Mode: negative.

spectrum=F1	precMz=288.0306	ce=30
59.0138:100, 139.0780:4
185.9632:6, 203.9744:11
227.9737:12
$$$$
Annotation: Candidate ion formulas, none certain: C11H12Cl2N3O2- 0.46. The spectrum may be mixed. Observed at 3.4 min.

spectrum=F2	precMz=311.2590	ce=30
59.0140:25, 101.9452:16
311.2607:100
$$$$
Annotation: The ion is C19H35O3-. This scan alone may not settle the call. The spectrum may be mixed. Observed at 3.4 min.
Annotated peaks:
59.0140 C2H3O2-
311.2607 C19H35O3- precursor

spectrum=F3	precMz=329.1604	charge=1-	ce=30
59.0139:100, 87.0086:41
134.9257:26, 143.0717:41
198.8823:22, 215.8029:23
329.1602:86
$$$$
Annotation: Ion formula probably C16H25O7-. This scan alone may not settle the call. The spectrum may be mixed. Observed at 3.4 min.
Annotated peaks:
59.0139 C2H3O2-
87.0086 C3H3O3-
143.0717 C7H11O3-
329.1602 C16H25O7- precursor

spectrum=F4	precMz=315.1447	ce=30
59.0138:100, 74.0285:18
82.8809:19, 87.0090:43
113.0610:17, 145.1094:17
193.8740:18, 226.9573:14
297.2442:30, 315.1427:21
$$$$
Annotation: Ion formula probably C15H23O7-. This scan alone may not settle the call. Observed at 3.4 min.
Annotated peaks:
59.0138 C2H3O2-
87.0090 C3H3O3-
113.0610 C6H9O2-
315.1427 C15H23O7- precursor

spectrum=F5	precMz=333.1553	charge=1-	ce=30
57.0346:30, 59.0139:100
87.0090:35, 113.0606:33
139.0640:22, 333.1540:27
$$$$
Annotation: Ion formula probably C15H25O8-. Observed at 3.4 min.
Annotated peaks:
57.0346 C3H5O-
59.0139 C2H3O2-
87.0090 C3H3O3-
113.0606 C6H9O2-
333.1540 C15H25O8- precursor

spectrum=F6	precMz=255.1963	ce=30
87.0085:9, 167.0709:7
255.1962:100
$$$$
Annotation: The ion is C15H27O3-. This scan alone may not settle the call. The spectrum may be mixed. Observed at 3.4 min.
Annotated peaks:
87.0085 C3H3O3-
255.1962 C15H27O3- precursor

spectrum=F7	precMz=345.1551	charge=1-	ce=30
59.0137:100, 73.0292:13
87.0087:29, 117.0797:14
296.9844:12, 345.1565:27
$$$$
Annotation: Ion formula probably C16H25O8-. Observed at 3.4 min.
Annotated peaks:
59.0137 C2H3O2-
73.0292 C3H5O2-
87.0087 C3H3O3-
345.1565 C16H25O8- precursor

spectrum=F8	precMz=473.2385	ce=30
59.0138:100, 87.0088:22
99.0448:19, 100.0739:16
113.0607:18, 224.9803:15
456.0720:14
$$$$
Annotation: Candidate ion formulas, none certain: C23H37O10- 0.87. Under C23H37O10-: peaks explained: 113.0607 C6H9O2-, 99.0448 C5H7O2-, 87.0088 C3H3O3-, 59.0138 C2H3O2-. The spectrum may be mixed. Observed at 3.4 min.

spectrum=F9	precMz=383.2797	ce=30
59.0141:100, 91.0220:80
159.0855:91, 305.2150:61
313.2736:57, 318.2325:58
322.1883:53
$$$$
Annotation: Ion formula probably C22H39O5-. The spectrum may be mixed. Observed at 3.4 min.

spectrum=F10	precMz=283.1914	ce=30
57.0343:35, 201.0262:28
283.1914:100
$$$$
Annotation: The ion is C16H27O4-. This scan alone may not settle the call. The spectrum may be mixed. Observed at 3.4 min.
Annotated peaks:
57.0343 C3H5O-
283.1914 C16H27O4- precursor

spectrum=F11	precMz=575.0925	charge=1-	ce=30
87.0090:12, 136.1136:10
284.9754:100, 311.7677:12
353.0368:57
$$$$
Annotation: No annotation. The spectrum may be mixed. Observed at 3.4 min.

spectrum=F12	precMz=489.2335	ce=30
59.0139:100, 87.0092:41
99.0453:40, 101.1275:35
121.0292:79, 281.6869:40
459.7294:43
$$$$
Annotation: Ion formula probably C23H37O11-. This scan alone may not settle the call. The spectrum may be mixed. Observed at 3.4 min.
Annotated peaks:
59.0139 C2H3O2-
87.0092 C3H3O3-
99.0453 C5H7O2-
121.0292 C7H5O2-

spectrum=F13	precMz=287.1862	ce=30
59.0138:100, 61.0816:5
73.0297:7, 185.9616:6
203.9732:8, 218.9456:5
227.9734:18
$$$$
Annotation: Ion formula probably C15H27O5-. This scan alone may not settle the call. The spectrum may be mixed. Observed at 3.4 min.
Annotated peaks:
59.0138 C2H3O2-
73.0297 C3H5O2-

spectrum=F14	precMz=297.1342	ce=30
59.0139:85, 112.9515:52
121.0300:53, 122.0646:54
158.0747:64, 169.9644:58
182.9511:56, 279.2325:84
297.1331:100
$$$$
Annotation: Ion formula probably C15H21O6-. This scan alone may not settle the call. The spectrum may be mixed. Observed at 3.4 min.

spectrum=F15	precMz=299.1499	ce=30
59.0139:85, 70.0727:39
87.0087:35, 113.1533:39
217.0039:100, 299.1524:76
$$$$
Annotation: Ion formula probably C15H23O6-. Another ion of the same compound would help confirm this. The spectrum may be mixed. Observed at 3.4 min.

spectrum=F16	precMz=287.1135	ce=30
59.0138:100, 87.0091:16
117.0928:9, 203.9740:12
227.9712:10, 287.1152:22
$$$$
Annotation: Ion formula probably C13H19O7-. The spectrum may be mixed. Observed at 3.4 min.
Annotated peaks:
59.0138 C2H3O2-
87.0091 C3H3O3-
117.0928 C6H13O2-
287.1152 C13H19O7- precursor

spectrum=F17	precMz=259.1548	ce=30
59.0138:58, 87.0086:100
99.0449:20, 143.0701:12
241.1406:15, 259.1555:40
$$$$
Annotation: C13H23O5-; most likely C13H24O5 as [M-H]-. No structure assigned. The spectrum may be mixed. Observed at 3.4 min.
Annotated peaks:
59.0138 C2H3O2-
87.0086 C3H3O3-
99.0449 C5H7O2-
259.1555 C13H23O5- precursor

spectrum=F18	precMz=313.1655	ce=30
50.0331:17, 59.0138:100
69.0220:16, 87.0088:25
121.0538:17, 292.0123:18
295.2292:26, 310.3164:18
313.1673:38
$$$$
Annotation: Ion formula probably C16H25O6-. This scan alone may not settle the call. The spectrum may be mixed. Observed at 3.4 min.
Annotated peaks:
59.0138 C2H3O2-
87.0088 C3H3O3-
313.1673 C16H25O6- precursor

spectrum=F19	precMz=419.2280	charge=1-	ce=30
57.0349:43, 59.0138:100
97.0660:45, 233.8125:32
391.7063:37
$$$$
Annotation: Ion formula probably C20H35O9-. The spectrum may be mixed. Observed at 3.4 min.
Annotated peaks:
57.0349 C3H5O-
59.0138 C2H3O2-
97.0660 C6H9O-

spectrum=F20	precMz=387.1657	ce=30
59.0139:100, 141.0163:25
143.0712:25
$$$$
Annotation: Ion formula probably C18H27O9-. This scan alone may not settle the call. The spectrum may be mixed. Observed at 3.4 min.
Annotated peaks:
59.0139 C2H3O2-
143.0712 C7H11O3-

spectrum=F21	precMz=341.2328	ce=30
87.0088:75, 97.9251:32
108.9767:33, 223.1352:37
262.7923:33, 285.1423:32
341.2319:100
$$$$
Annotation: The ion is C19H33O5-. This scan alone may not settle the call. The spectrum may be mixed. Observed at 3.4 min.

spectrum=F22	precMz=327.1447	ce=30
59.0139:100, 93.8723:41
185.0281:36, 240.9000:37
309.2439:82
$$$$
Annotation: Ion formula probably C16H23O7-. This scan alone may not settle the call. The spectrum may be mixed. Observed at 3.4 min.

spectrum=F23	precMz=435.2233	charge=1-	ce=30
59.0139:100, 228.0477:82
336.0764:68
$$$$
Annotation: The ion is C20H35O10-. This scan alone may not settle the call. The spectrum may be mixed. Observed at 3.4 min.
Annotated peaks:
59.0139 C2H3O2-

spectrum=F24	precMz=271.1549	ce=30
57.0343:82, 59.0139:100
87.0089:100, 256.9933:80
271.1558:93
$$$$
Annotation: Ion formula probably C14H23O5-. The spectrum may be mixed. Observed at 3.4 min.
Annotated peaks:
57.0343 C3H5O-
59.0139 C2H3O2-
87.0089 C3H3O3-
271.1558 C14H23O5- precursor

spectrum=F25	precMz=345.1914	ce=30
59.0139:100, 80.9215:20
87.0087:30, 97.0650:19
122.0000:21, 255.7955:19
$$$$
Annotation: Ion formula probably C17H29O7-. The spectrum may be mixed. Observed at 3.4 min.
Annotated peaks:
59.0139 C2H3O2-
87.0087 C3H3O3-
97.0650 C6H9O-

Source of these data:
Organism: Caenorhabditis elegans
Acquired on: Thermo Orbitrap ID-X Tribrid
Study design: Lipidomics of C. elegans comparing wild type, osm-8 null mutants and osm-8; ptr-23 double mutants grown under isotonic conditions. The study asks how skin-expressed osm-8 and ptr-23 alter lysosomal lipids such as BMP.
Sample: genotype: osm-8(dr170) mutant; medium: NGM plates with OP50, 51 mM NaCl; time: day 1 adult; material: whole worms (day 1 adults); method: negative mode lipidomics, C18
Study: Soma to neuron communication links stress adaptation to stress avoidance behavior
